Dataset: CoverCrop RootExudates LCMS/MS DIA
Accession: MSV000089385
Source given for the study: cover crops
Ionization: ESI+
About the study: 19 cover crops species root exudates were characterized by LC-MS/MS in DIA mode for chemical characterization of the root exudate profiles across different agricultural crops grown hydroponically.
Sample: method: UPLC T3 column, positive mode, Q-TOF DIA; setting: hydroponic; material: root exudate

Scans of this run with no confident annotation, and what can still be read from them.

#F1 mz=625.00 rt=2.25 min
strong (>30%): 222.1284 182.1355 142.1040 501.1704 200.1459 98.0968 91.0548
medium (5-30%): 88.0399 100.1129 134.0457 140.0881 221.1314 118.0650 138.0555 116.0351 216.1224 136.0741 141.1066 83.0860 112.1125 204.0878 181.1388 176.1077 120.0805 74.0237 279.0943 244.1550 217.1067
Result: Reads as inorganic or metal-containing ion. This scan alone may not settle the call. Confidence 0.78.

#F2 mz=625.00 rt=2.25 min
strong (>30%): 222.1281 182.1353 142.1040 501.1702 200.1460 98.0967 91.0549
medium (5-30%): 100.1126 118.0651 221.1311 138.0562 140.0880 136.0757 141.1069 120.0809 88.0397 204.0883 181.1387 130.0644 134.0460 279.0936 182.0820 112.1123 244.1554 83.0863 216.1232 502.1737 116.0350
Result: Reads as inorganic or metal-containing ion. This scan alone may not settle the call. Confidence 0.78.

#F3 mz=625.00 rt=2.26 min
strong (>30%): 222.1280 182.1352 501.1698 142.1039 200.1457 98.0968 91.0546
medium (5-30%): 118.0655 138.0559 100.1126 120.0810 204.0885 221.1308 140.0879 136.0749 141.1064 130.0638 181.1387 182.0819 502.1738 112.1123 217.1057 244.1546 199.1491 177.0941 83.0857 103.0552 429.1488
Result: Reads as inorganic or metal-containing ion. This scan alone may not settle the call. Confidence 0.78.

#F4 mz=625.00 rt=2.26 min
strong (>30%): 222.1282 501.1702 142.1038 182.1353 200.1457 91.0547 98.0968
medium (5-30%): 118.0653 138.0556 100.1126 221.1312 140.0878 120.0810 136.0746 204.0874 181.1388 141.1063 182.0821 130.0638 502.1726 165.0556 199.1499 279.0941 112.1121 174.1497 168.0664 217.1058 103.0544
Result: Reads as inorganic or metal-containing ion. This scan alone may not settle the call. Confidence 0.78.

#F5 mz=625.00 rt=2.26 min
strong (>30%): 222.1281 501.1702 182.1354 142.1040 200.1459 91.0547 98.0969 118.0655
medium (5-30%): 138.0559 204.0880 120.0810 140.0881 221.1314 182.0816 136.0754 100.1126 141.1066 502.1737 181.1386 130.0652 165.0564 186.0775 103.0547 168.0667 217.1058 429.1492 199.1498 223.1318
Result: Reads as inorganic or metal-containing ion. This scan alone may not settle the call. Confidence 0.78.

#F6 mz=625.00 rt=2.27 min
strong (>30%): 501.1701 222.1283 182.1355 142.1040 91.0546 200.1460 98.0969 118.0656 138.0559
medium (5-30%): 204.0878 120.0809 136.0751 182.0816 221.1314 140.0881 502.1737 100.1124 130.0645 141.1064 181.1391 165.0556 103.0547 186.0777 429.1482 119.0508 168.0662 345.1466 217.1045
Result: Reads as inorganic or metal-containing ion. This scan alone may not settle the call. Confidence 0.78.

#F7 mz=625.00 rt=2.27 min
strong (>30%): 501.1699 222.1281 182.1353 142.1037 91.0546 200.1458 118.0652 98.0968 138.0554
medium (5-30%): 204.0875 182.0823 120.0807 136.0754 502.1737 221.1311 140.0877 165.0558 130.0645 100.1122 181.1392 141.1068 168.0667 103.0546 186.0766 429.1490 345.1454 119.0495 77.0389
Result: Reads as inorganic or metal-containing ion. This scan alone may not settle the call. Confidence 0.78.

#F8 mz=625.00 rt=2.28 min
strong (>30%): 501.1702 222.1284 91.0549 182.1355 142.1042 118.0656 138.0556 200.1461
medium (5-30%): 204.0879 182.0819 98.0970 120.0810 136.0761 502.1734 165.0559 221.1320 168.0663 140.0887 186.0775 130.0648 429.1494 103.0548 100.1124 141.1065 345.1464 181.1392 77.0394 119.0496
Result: Reads as inorganic or metal-containing ion. This scan alone may not settle the call. Confidence 0.78.

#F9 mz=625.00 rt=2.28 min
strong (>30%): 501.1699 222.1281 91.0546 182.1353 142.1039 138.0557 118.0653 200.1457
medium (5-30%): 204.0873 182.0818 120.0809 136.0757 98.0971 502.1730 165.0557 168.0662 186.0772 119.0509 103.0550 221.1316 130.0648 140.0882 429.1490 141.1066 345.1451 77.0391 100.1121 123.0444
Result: Reads as inorganic or metal-containing ion. This scan alone may not settle the call. Confidence 0.78.

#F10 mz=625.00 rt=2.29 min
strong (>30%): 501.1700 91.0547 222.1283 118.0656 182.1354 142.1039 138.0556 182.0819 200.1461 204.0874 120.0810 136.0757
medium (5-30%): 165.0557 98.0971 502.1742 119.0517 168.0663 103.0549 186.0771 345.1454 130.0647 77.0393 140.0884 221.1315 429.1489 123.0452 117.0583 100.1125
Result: Reads as inorganic or metal-containing ion. This scan alone may not settle the call. Confidence 0.78.

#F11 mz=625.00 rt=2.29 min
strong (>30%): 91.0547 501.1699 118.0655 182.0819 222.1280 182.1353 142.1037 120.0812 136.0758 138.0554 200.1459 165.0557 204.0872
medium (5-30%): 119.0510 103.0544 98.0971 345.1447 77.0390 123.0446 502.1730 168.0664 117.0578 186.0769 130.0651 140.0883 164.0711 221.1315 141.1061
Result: Reads as inorganic or metal-containing ion. This scan alone may not settle the call. Confidence 0.78.

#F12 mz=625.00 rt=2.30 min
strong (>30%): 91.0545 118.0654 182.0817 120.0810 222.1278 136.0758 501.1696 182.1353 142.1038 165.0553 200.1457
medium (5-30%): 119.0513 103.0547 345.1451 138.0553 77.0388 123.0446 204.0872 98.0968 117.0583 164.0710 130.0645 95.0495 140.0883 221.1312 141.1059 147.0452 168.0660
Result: Reads as inorganic or metal-containing ion. This scan alone may not settle the call. Confidence 0.78.

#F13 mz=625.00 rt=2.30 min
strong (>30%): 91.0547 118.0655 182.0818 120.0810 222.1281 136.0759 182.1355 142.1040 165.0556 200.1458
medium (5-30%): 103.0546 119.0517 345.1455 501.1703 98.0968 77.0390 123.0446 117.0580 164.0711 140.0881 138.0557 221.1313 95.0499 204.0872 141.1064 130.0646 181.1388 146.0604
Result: Reads as inorganic or metal-containing ion. This scan alone may not settle the call. Confidence 0.78.

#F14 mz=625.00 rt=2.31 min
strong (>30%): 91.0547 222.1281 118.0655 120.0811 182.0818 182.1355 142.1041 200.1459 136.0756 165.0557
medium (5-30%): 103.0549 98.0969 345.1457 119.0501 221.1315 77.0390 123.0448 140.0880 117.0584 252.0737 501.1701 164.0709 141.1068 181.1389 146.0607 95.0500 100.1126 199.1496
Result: Reads as inorganic or metal-containing ion. This scan alone may not settle the call. Confidence 0.78.

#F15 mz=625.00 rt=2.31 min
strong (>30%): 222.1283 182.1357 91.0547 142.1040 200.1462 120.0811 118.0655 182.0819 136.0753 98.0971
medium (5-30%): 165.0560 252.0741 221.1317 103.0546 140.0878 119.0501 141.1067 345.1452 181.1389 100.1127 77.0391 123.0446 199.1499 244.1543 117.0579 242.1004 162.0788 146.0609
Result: Reads as inorganic or metal-containing ion. This scan alone may not settle the call. Confidence 0.78.

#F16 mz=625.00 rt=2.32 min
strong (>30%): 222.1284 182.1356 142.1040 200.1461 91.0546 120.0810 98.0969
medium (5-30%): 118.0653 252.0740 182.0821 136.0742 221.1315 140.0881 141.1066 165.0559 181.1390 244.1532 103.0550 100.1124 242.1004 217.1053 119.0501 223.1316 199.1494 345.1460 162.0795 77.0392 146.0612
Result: Reads as inorganic or metal-containing ion. This scan alone may not settle the call. Confidence 0.78.

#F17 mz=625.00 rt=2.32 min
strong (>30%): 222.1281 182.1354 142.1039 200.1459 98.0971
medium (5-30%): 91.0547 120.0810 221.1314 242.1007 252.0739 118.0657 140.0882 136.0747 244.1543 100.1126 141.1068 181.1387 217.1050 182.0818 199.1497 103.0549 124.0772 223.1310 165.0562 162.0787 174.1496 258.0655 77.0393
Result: Reads as inorganic or metal-containing ion. This scan alone may not settle the call. Confidence 0.78.

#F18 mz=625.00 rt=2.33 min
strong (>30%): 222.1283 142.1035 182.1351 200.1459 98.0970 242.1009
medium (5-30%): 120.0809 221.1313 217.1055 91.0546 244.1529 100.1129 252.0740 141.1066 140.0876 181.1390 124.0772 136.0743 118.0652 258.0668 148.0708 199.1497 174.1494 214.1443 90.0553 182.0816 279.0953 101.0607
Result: Reads as inorganic or metal-containing ion. This scan alone may not settle the call. Confidence 0.78.

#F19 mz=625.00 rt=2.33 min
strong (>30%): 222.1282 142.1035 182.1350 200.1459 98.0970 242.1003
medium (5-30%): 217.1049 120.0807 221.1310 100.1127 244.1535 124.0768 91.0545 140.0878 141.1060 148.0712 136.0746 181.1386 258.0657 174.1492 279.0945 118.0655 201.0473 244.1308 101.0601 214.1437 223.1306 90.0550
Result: Reads as inorganic or metal-containing ion. This scan alone may not settle the call. Confidence 0.78.
